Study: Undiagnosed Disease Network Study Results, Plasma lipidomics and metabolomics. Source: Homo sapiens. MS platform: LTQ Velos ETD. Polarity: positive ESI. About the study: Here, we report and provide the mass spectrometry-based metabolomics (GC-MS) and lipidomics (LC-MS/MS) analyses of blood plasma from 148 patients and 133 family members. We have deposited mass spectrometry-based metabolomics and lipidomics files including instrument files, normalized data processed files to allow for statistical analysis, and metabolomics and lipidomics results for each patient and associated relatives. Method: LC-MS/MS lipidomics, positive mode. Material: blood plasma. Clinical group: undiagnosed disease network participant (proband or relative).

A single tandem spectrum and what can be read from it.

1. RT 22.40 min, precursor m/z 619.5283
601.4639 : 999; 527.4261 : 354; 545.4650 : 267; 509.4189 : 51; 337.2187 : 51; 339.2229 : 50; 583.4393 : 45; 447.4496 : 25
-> Ion formula C39H71O5+; adduct and structure open. A better scan would help confirm this. Much of the strong signal is not assigned to this ion.
